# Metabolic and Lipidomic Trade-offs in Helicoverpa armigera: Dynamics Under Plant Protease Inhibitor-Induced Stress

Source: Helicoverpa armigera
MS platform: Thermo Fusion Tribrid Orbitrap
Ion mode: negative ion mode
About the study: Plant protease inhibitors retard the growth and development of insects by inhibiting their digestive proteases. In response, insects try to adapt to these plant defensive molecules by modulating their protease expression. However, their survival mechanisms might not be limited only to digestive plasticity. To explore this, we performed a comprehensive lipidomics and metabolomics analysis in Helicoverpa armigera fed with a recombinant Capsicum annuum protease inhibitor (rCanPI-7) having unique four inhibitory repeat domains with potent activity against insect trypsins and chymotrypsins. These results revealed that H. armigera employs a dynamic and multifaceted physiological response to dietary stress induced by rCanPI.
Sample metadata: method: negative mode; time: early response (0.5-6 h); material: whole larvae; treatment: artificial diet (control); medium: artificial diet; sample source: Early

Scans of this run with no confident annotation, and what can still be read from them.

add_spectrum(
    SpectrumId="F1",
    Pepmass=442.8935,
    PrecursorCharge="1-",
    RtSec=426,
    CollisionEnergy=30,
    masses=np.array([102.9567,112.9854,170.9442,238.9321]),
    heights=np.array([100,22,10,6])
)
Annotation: Likely inorganic or metal-containing ion.

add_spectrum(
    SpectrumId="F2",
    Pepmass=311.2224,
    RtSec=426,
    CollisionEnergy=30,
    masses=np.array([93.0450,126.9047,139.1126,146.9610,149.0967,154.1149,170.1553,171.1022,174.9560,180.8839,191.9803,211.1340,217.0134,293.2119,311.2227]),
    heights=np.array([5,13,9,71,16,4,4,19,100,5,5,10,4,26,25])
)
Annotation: Best ion formula, uncertain: C18H31O4-. Some main peaks are unassigned, so the spectrum may be mixed.

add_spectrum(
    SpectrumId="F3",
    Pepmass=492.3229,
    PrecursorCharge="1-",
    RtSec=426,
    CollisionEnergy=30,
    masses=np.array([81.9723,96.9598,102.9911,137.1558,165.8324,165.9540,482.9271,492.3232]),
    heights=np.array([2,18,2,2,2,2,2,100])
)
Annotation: [M-H]- of C29H48O4S; probably CCC(C=CC(C)C1CCC2C3CC=C4CC(OS(=O)(=O)O)CCC4(C)C3CCC12C)C(C)C or a near isomer. What was isolated is the M+1 isotope of that ion.

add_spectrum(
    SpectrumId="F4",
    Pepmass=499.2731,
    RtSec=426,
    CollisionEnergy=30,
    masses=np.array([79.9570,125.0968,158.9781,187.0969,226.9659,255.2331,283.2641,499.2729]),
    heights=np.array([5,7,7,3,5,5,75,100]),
    annotation=["","C8H13O-","","C9H15O4-","","C16H31O2-","C18H35O2-","C26H43O7S- (precursor)"]
)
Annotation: Best ion formula, uncertain: C26H43O7S-.

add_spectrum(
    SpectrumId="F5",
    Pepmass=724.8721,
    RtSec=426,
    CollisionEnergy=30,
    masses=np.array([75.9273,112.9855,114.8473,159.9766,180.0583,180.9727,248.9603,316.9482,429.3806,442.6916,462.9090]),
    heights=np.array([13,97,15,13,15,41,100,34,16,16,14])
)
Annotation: Reads as salt cluster ion (C11H7O18F6Na8-).

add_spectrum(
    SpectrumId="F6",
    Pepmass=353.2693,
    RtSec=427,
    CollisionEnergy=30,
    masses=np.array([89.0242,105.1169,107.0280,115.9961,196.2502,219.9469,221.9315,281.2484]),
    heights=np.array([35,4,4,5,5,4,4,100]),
    annotation=["C3H5O3-","","","","","","","C18H33O2-"]
)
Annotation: A weak lead: FA 18:1 ester of lactic acid, C21H38O4, [M-H]-.

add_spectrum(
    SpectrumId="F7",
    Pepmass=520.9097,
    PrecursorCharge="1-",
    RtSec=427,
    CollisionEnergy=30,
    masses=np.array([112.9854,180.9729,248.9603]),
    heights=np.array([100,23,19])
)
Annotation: Likely inorganic or metal-containing ion.

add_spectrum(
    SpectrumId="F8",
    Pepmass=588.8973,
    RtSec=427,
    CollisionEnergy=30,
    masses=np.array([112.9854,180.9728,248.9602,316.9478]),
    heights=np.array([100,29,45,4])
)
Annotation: Likely inorganic or metal-containing ion.

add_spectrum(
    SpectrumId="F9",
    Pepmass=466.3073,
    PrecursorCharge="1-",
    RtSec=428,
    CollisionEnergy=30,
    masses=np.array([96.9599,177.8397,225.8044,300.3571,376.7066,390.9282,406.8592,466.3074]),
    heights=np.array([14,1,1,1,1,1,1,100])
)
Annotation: Ion C27H45O4S-, likely [M-H]- of C27H46O4S; structure open. What was isolated is the M+1 isotope of that ion.

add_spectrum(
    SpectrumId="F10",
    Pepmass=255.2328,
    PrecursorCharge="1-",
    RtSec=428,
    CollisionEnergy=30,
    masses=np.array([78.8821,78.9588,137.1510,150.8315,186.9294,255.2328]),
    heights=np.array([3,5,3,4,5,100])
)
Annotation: Best ion formula, uncertain: C16H31O2-. May be an in-source fragment.

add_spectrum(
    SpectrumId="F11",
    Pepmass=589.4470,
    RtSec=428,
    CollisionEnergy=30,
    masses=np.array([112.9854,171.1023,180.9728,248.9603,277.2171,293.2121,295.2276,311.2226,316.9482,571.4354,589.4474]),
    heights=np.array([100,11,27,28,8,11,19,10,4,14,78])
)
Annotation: Best ion formula, uncertain: C36H61O6-. This ion alone may not settle the call. Some main peaks are unassigned, so the spectrum may be mixed. The spectrum may be mixed.

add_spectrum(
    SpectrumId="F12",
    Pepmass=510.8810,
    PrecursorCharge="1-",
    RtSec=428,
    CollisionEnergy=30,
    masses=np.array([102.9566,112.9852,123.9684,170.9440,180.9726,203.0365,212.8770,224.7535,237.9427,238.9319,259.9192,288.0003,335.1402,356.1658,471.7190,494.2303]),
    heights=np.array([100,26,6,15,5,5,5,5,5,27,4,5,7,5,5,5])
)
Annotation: Likely inorganic or metal-containing ion.

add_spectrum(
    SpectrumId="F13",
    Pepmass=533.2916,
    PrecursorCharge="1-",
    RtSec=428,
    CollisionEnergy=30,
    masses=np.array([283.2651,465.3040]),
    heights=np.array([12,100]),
    annotation=["C18H35O2-",""]
)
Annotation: Best ion formula, uncertain: C28H46NaO6S-. This ion alone may not settle the call.

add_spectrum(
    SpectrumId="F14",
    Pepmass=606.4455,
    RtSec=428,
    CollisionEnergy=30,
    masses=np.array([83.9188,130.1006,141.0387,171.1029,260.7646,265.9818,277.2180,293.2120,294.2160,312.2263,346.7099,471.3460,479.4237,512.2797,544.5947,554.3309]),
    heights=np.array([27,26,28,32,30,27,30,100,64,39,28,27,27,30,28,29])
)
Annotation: Best ion formula, uncertain: C36H61O7-. What was isolated is the M+1 isotope of that ion.

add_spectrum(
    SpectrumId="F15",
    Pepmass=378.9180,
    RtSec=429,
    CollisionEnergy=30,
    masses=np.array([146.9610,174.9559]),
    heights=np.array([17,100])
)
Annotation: Ranked ion formulas (unconfirmed): C7H9BrClN2O9-, score 0.66. Under C7H9BrClN2O9-: main product ions: 174.9559 C4ClN2O4-, 146.9610 C3ClN2O3-.
